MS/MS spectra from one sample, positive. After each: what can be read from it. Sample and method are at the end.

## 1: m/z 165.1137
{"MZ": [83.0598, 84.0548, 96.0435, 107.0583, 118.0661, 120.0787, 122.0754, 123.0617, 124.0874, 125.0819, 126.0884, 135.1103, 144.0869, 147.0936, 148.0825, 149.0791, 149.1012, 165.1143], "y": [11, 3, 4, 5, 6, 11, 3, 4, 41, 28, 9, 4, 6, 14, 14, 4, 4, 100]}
Best ion formula, uncertain: C8H13N4+. Elutes at 598 s.
Peak assignments: 165.1143 = precursor; 125.0819 = C5H9N4+; 124.0874 = C6H10N3+; 84.0548 = C3H6N3+; 83.0598 = C4H7N2+

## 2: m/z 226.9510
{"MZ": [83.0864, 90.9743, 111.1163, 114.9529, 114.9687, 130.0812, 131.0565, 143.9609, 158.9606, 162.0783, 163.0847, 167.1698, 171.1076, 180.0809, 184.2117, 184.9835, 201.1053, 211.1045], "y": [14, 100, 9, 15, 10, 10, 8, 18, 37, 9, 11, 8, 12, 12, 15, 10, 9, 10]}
Best ion formula, uncertain: C5H7O4S3+. This scan alone may not settle the call. Much of the strong signal is not assigned to this ion. Elutes at 596 s.

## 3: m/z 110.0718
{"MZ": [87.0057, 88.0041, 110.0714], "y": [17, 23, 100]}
Best ion formula, uncertain: C5H8N3+. This scan alone may not settle the call. Elutes at 600 s.

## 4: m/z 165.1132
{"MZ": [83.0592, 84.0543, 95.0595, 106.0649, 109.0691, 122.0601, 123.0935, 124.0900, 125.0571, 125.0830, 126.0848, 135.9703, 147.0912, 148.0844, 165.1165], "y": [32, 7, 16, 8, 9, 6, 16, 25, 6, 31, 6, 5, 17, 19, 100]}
The ion at 83.0592 would be the monomer if this is a proton-bound dimer. By mass alone: 106.0649 C7H8N+, 84.0543 C3H6N3+. Elutes at 598 s.

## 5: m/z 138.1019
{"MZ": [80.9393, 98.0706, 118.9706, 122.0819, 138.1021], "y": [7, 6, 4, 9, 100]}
Composition C7H12N3+; not identified further. This scan alone may not settle the call. Elutes at 596 s.

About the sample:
MS platform: maXis
Run type: blank
Method: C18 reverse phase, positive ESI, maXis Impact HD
Data set: HMP cultures full set
Keywords: bacteria, cultures, gut
